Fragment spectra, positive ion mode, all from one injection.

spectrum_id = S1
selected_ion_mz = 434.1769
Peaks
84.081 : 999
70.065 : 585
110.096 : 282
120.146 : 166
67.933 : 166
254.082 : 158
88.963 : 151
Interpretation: By mass alone: 110.096 C7H12N+, 84.081 C5H10N+, 70.065 C4H8N+. Possible markers: 84.081 (lysine or pipecolate immonium), 70.065 (proline immonium). Ranked ion formulas (unconfirmed): C24H27F3NOS+ (69% of fragment height). Observed at 909 s. Collision energy 50.

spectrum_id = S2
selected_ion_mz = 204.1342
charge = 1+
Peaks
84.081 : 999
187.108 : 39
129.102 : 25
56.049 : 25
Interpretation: [M+H]+ of C8H17N3O3; a weak lead is lysylglycine, NCCCCC(N)C(=O)NCC(=O)O or something close to it. Likely class: Carboxylic acids and derivatives. (p = 0.67). Observed at 909 s. Collision energy 50.
Ranked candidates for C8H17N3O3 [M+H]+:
lysylglycine, NCCCCC(N)C(=O)NCC(=O)O, p=0.67
none of these, p=0.33
Fragment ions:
m/z 84.081 C5H10N+

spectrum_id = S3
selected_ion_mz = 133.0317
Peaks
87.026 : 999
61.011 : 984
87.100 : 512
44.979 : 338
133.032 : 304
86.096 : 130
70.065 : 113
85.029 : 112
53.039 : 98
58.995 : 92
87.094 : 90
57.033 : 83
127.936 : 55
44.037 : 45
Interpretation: Losses from the precursor: CH2O2 to 87.026. By mass alone: 85.029 C4H5O2+, 57.033 C3H5O+, 53.039 C4H5+. The spectrum may be mixed. Observed at 910 s. Collision energy 50.

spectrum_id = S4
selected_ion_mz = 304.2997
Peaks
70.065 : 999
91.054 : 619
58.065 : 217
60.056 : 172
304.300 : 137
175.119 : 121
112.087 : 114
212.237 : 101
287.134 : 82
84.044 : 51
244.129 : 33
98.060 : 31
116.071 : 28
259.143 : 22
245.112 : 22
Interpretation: [M]+ of C21H38N; a weak lead is Benzododecinium, CCCCCCCCCCCC[N+](C)(C)Cc1ccccc1 or something close to it. (p = 0.66) The spectrum may be mixed. Observed at 910 s. Collision energy 50.
Ranked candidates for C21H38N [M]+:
Benzododecinium, CCCCCCCCCCCC[N+](C)(C)Cc1ccccc1, p=0.66
none of these, p=0.34
Fragment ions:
m/z 304.300 C21H38N+ (precursor)
m/z 212.237 C14H30N+ (loss of C7H8)
m/z 91.054 C7H7+
m/z 70.065 C4H8N+
m/z 58.065 C3H8N+

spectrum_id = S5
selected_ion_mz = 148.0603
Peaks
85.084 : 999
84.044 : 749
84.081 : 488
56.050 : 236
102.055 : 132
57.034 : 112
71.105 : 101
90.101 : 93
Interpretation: Composition C5H10NO4+; not identified further. May be an in-source fragment. The spectrum may be mixed. Observed at 910 s. Collision energy 50.

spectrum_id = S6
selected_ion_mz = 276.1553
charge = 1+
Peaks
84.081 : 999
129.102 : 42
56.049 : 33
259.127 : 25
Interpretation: [M+H]+ of C11H21N3O5; a weak lead is lysylglutamic acid, NCCCCC(N)C(=O)NC(CCC(=O)O)C(=O)O or something close to it. Likely class: Carboxylic acids and derivatives. (p = 0.54). Observed at 910 s. Collision energy 50.
Ranked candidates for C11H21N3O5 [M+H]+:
lysylglutamic acid, NCCCCC(N)C(=O)NC(CCC(=O)O)C(=O)O, p=0.54
gamma-Glutamyllysine, NCCCCC(NC(=O)CCC(N)C(=O)O)C(=O)O, p=0.03
none of these, p=0.43
Fragment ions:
m/z 129.102 C6H13N2O+
m/z 84.081 C5H10N+

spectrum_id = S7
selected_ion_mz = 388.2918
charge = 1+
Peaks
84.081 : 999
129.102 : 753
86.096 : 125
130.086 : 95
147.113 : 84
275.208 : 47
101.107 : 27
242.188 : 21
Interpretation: Ion C18H38N5O4+, likely [M+H]+ of C18H37N5O4; structure open. (p = 0.99). Observed at 910 s. Collision energy 50.
Ranked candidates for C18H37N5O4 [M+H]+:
lysylleucyllysine, CC(C)CC(NC(=O)C(N)CCCCN)C(=O)NC(CCCCN)C(=O)O, p=0.13
leucyllysyllysine, CC(C)CC(N)C(=O)NC(CCCCN)C(=O)NC(CCCCN)C(=O)O, p=0.04
lysylisoleucyllysine, CCC(C)C(NC(=O)C(N)CCCCN)C(=O)NC(CCCCN)C(=O)O, p=0.04
none of these, p=0.79
Fragment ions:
m/z 275.208 C12H27N4O3+
m/z 147.113 C6H15N2O2+
m/z 130.086 C6H12NO2+
m/z 129.102 C6H13N2O+
m/z 86.096 C5H12N+
m/z 84.081 C5H10N+

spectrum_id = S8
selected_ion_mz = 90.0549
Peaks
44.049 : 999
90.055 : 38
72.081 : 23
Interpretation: Tentatively Alanine, CC(N)C(=O)O (C3H7NO2, [M+H]+). Likely class: Carboxylic acids and derivatives. (p = 0.51). Observed at 911 s. Collision energy 50.
Ranked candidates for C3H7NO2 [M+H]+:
Alanine, CC(N)C(=O)O, p=0.51
Sarcosine, CNCC(=O)O, p=0.13
none of these, p=0.36
Fragment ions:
m/z 90.055 C3H8NO2+ (precursor)
m/z 44.049 C2H6N+ (loss of CH2O2)

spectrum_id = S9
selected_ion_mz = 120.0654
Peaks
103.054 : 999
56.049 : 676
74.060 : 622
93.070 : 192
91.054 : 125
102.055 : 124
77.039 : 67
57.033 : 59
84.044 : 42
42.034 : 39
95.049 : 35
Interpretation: Composition C4H10NO3+; not identified further. Likely class: Carboxylic acids and derivatives. (p = 1.00). Observed at 911 s. Collision energy 50.
Fragment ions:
m/z 102.055 C4H8NO2+ (loss of H2O)
m/z 84.044 C4H6NO+ (loss of 2 H2O)
m/z 74.060 C3H8NO+ (loss of CH2O2)
m/z 57.033 C3H5O+ (loss of CH5NO2)
m/z 56.049 C3H6N+ (loss of CH2O2 + H2O)

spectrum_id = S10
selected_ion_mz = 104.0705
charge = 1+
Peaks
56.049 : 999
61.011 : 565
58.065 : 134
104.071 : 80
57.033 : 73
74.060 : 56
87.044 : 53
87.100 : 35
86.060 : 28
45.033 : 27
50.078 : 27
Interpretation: Ion C4H10NO2+, likely [M+H]+ of C4H9NO2; structure open. (p = 0.86). Observed at 911 s. Collision energy 50.
Ranked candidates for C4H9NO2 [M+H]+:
(3-aminooxetan-3-yl)methanol, NC1(CO)COC1, p=0.11
none of these, p=0.89
Fragment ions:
m/z 104.071 C4H10NO2+ (precursor)
m/z 87.044 C4H7O2+ (loss of NH3)
m/z 74.060 C3H8NO+ (loss of CH2O)
m/z 58.065 C3H8N+ (loss of CH2O2)
m/z 57.033 C3H5O+ (loss of CH5NO)
m/z 56.049 C3H6N+ (loss of CH4O2)

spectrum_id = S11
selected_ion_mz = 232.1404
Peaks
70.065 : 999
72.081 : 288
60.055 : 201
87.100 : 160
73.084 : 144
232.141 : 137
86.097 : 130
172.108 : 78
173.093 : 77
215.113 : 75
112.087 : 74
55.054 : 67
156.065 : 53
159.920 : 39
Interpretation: [M+H]+ of C8H17N5O3; a weak lead is Arginylglycine, N=C(N)NCCCC(N)C(=O)NCC(=O)O or something close to it. Likely class: Carboxylic acids and derivatives. (p = 0.63). Observed at 911 s. Collision energy 50.
Ranked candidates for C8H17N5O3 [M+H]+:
Arginylglycine, N=C(N)NCCCC(N)C(=O)NCC(=O)O, p=0.63
none of these, p=0.37
Fragment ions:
m/z 232.141 C8H18N5O3+ (precursor)
m/z 173.093 C7H13N2O3+ (loss of CH5N3)
m/z 172.108 C7H14N3O2+ (loss of CH4N2O)
m/z 112.087 C5H10N3+
m/z 86.097 C5H12N+
m/z 72.081 C4H10N+
m/z 70.065 C4H8N+
m/z 55.054 C4H7+

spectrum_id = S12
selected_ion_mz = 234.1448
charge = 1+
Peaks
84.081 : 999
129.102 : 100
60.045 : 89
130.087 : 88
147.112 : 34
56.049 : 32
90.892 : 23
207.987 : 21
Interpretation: Likely Seryl-lysine, NCCCCC(NC(=O)C(N)CO)C(=O)O or a close isomer (C9H19N3O4, [M+H]+). Likely class: Carboxylic acids and derivatives. (p = 0.77). Observed at 911 s. Collision energy 50.
Ranked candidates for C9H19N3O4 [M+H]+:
Seryl-lysine, NCCCCC(NC(=O)C(N)CO)C(=O)O, p=0.77
none of these, p=0.23
Fragment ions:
m/z 130.087 C6H12NO2+
m/z 129.102 C6H13N2O+
m/z 84.081 C5H10N+
m/z 60.045 C2H6NO+

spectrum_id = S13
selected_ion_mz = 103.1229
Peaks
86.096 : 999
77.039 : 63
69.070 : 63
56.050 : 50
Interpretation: Likely Cadaverine, NCCCCCN (C5H14N2, [M+H]+). Likely class: Organonitrogen compounds. (p = 0.86). Observed at 912 s. Collision energy 50.
Ranked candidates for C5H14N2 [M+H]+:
Cadaverine, NCCCCCN, p=0.86
none of these, p=0.14
Fragment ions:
m/z 86.096 C5H12N+ (loss of NH3)
m/z 56.050 C3H6N+ (loss of C2H9N)

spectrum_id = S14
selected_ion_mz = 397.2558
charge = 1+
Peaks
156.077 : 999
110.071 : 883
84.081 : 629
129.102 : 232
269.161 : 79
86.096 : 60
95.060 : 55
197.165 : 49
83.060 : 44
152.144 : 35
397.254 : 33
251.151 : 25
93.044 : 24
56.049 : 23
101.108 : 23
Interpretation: [M+H]+ of C18H32N6O4; a weak lead is CC(C)CC(NC(=O)C(Cc1cnc[nH]1)NC(=O)C(N)CCCCN)C(=O)O or something close to it. Likely class: Polypeptides. (p = 0.53). Observed at 912 s. Collision energy 50.
Fragment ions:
m/z 397.254 C18H33N6O4+ (precursor)
m/z 269.161 C12H21N4O3+
m/z 197.165 C11H21N2O+
m/z 156.077 C6H10N3O2+
m/z 129.102 C6H13N2O+
m/z 110.071 C5H8N3+
m/z 95.060 C5H7N2+
m/z 86.096 C5H12N+
m/z 84.081 C5H10N+
m/z 83.060 C4H7N2+

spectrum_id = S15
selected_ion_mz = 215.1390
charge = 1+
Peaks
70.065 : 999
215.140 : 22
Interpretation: Likely H-Pro-Val-OH, CC(C)C(NC(=O)C1CCCN1)C(=O)O or a close isomer (C10H18N2O3, [M+H]+). Likely class: Carboxylic acids and derivatives. (p = 0.77). Observed at 912 s. Collision energy 50.
Ranked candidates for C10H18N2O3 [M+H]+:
H-Pro-Val-OH, CC(C)C(NC(=O)C1CCCN1)C(=O)O, p=0.77
none of these, p=0.23
Fragment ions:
m/z 215.140 C10H19N2O3+ (precursor)
m/z 70.065 C4H8N+

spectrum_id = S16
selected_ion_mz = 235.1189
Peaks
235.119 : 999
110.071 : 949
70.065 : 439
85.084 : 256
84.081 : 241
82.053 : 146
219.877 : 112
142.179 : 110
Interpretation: Likely Cyclo(his-pro), O=C1C(Cc2cnc[nH]2)N=C(O)C2CCCN12 (C11H14N4O2, [M+H]+). Likely class: Carboxylic acids and derivatives. (p = 0.88). Observed at 913 s. Collision energy 50.
Ranked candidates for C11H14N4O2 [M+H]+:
Cyclo(his-pro), O=C1C(Cc2cnc[nH]2)N=C(O)C2CCCN12, p=0.88
none of these, p=0.12
Fragment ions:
m/z 235.119 C11H15N4O2+ (precursor)
m/z 110.071 C5H8N3+ histidine immonium
m/z 84.081 C5H10N+
m/z 70.065 C4H8N+ pyrrolinium (proline/pyrrolidine immonium)

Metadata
MS platform: Thermo Orbitrap Exploris 240
Run type: pooled QC
Run details: material: Bacterial cells
Data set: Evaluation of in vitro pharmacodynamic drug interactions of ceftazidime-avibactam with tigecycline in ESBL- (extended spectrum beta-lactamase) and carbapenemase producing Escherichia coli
